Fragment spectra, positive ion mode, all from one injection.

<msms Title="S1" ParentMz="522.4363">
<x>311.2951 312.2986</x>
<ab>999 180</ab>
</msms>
The ion is C28H60NO7+. Much of the strong signal is not assigned to this ion. Retention 394 s.

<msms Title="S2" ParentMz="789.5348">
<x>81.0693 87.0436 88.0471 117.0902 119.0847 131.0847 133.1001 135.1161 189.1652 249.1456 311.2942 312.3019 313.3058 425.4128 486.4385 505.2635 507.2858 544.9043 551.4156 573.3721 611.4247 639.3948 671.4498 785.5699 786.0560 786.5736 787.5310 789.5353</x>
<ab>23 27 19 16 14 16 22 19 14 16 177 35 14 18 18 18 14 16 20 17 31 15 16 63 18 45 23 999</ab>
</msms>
Low-mass fragments fit 87.0436 C4H7O2+. No confident formula. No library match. Retention 395 s.

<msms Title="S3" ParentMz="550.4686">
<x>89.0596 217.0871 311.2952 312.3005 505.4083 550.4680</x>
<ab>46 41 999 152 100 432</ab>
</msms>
The ion is C30H64NO7+. Much of the strong signal is not assigned to this ion. Retention 396 s.

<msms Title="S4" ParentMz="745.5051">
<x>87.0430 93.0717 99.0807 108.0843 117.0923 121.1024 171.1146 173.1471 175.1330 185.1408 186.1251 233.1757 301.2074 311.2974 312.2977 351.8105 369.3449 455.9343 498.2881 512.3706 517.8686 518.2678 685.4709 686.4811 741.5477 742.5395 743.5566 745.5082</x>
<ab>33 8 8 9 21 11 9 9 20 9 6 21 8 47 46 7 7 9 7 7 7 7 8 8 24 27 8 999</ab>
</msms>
Best ion formula, uncertain: C38H74NaO12+. Another ion of the same compound would help confirm this. Retention 400 s.

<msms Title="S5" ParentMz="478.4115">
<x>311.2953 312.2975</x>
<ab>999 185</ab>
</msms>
The ion is C26H56NO6+. Much of the strong signal is not assigned to this ion. Retention 402 s.

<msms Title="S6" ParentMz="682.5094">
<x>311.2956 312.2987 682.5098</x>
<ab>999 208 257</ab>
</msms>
Best ion formula, uncertain: C35H72NO11+. Confidence 0.50. Retention 403 s.
Possible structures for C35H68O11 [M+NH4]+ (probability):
- CCCCCCCCCCCCCCCCCC(=O)OCCOCCOCCOCCOCCOCCOCCOCC(=O)OC 0.12
- CCCCCCCCCCCCCCCCCC(=O)OCCOCCOCCOCCOCCOCCOCCOCCC(=O)O 0.06
- CCCCCCCCCCCCCCCCCC(=O)OCCOCCOCCOCCOCCOCCOCCOCCOC=O (in silico) 0.05
- something else 0.77
Annotated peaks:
- m/z 311.2956 C20H39O2+
- m/z 682.5098 C35H72NO11+ precursor

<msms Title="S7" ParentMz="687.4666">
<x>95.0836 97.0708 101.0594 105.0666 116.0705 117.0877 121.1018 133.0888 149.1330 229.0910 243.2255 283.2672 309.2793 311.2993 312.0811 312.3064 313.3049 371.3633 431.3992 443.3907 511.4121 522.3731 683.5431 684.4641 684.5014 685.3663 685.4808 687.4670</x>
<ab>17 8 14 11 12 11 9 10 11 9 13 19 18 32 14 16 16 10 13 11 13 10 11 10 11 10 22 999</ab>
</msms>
Low-mass fragments fit 149.1330 C11H17+, 121.1018 C9H13+, 116.0705 C5H10NO2+. No confident formula. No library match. Retention 404 s.

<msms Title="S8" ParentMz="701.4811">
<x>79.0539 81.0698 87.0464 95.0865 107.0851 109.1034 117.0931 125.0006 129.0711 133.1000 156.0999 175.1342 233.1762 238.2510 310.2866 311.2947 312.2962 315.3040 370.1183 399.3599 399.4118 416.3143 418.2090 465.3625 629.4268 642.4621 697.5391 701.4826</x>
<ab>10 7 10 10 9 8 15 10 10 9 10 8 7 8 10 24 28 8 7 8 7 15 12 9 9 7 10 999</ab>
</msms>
Best ion formula, uncertain: C36H70NaO11+. A better scan would help confirm this. Retention 406 s.

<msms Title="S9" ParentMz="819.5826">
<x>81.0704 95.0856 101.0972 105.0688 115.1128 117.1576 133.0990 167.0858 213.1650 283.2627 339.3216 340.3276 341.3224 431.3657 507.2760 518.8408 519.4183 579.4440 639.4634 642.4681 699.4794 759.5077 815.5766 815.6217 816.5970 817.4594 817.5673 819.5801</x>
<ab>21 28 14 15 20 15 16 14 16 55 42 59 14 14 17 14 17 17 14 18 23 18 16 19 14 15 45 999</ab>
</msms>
Best ion formula, uncertain: C42H84NaO13+. Another ion of the same compound would help confirm this. Retention 407 s.

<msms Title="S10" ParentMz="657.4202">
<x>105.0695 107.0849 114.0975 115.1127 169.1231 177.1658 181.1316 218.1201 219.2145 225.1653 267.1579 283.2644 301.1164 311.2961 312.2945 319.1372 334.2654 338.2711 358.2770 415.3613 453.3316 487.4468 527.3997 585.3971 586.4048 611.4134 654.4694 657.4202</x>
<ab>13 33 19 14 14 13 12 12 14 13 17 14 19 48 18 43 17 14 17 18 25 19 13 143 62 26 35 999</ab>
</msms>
Low-mass fragments fit 115.1127 C7H15O+, 105.0695 C8H9+. No confident formula. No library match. Retention 408 s.

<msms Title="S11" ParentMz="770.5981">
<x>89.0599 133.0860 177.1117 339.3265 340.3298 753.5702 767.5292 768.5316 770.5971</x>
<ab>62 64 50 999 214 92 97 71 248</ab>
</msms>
C40H84NO12+; most likely C40H80O12 as [M+NH4]+. No structure assigned. Confidence 0.82. Retention 409 s.
Possible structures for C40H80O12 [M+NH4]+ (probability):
- CCCCCCCCCCCCCCCCCCCC(=O)OCCOCCOCCOCCOCCOCCOCCOCCOCCOCCO (in silico) 0.14
- CCCCCCCCC=CCCCCCCCCOCCOCCOCCOCCOCCOCCOCCOCCOCCOCCOCCO (in silico) 0.03
- something else 0.83
Annotated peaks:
- m/z 89.0599 C4H9O2+
- m/z 133.0860 C6H13O3+
- m/z 177.1117 C8H17O4+
- m/z 339.3265 C22H43O2+
- m/z 753.5702 C40H81O12+ loss of NH3
- m/z 770.5971 C40H84NO12+ precursor

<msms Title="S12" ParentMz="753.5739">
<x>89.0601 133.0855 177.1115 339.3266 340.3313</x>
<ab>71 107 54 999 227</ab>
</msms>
Best ion formula, uncertain: C40H81O12+. Confidence 0.66. Retention 409 s.
Possible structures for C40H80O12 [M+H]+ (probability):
- CCCCCCCCCCCCCCCCCCCC(=O)OCCOCCOCCOCCOCCOCCOCCOCCOCCOCCO (in silico) 0.20
- something else 0.80
Annotated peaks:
- m/z 89.0601 C4H9O2+
- m/z 133.0855 C6H13O3+
- m/z 177.1115 C8H17O4+
- m/z 339.3266 C22H43O2+

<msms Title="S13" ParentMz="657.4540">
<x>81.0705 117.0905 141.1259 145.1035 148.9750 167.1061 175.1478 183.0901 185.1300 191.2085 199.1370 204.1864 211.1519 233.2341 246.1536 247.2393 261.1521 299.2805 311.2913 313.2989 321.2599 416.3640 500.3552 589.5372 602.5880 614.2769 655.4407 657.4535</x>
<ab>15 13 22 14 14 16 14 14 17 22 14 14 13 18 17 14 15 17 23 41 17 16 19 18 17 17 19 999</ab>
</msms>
Best ion formula, uncertain: C34H66NaO10+. A better scan would help confirm this. Retention 413 s.

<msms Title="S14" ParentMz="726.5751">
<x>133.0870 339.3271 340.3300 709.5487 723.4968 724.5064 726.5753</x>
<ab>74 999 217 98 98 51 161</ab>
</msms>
C38H80NO11+; most likely C38H76O11 as [M+NH4]+. No structure assigned. Confidence 0.77. Retention 414 s.
Possible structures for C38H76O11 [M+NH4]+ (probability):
- CCCCCCCCC=CCCCCCCCCOCCOCCOCCOCCOCCOCCOCCOCCOCCOCCO 0.23
- CCCCCCCCCCCCCCCCCCCC(=O)OCCOCCOCCOCCOCCOCCOCCOCCOCCO (in silico) 0.11
- something else 0.66
Annotated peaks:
- m/z 339.3271 C22H43O2+
- m/z 709.5487 C38H77O11+ loss of NH3
- m/z 726.5753 C38H80NO11+ precursor

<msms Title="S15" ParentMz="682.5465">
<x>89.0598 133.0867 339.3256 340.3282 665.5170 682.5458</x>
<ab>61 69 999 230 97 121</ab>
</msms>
C36H76NO10+; most likely C36H72O10 as [M+NH4]+. No structure assigned. Confidence 0.87. Retention 418 s.
Possible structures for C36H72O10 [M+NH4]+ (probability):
- CCCCCCCCCCCCCCCCCCCC(=O)OCCOCCOCCOCCOCCOCCOCCOCCO (in silico) 0.18
- CCCCCCCCC=CCCCCCCCCOCCOCCOCCOCCOCCOCCOCCOCCOCCO 0.05
- something else 0.77
Annotated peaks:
- m/z 339.3256 C22H43O2+
- m/z 682.5458 C36H76NO10+ precursor

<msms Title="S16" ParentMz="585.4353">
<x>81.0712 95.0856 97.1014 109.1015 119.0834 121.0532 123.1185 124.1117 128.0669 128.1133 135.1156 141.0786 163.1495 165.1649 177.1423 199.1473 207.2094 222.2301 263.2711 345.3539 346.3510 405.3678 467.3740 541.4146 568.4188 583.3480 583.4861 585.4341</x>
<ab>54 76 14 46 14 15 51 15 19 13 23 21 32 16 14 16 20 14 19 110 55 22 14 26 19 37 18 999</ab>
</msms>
Best ion formula, uncertain: C33H61O8+. A better scan would help confirm this. Retention 421 s.

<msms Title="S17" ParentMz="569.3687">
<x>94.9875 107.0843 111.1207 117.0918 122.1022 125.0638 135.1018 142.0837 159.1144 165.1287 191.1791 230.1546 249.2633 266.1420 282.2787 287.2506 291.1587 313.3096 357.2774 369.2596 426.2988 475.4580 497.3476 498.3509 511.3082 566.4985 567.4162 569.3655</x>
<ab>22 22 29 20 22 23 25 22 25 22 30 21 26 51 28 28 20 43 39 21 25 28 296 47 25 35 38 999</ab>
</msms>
Low-mass fragments fit 165.1287 C11H17O+, 135.1018 C6H15O3+, 117.0918 C6H13O2+. No confident formula. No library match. Retention 421 s.

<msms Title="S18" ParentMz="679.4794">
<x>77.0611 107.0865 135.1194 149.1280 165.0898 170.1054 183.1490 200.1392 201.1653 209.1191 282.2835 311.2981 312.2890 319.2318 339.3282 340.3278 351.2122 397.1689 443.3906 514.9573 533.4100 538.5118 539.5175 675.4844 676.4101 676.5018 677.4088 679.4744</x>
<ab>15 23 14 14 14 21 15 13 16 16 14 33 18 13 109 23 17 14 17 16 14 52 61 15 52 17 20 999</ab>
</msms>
Low-mass fragments fit 149.1280 C6H17N2O2+, 107.0865 C8H11+. No confident formula. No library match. Retention 423 s.

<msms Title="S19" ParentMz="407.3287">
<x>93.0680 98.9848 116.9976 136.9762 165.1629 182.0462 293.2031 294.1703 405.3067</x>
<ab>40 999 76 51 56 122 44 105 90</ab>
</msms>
C22H48O4P+; most likely C22H47O4P as [M+H]+. No structure assigned. Confidence 0.86. Retention 427 s.
Possible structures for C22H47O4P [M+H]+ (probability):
- diheptyl octyl phosphate, CCCCCCCCOP(=O)(OCCCCCCC)OCCCCCCC 0.07
- bis(9-methyldecyl) hydrogen phosphate, CC(C)CCCCCCCCOP(=O)(O)OCCCCCCCCC(C)C 0.05
- diundecyl hydrogen phosphate, CCCCCCCCCCCOP(=O)(O)OCCCCCCCCCCC 0.05
- something else 0.83
Annotated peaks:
- m/z 98.9848 H4O4P+

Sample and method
Organism or sample type: Homo sapiens
Instrument: maXis
Method: RP C18 LC-MS/MS positive, maXis qTOF
Extract: 90% ethanol
Material: feces (swab extract)
Data set: AMG 500 antibiotics 09222016
Keywords: Fecal, American Gut, antibiotic
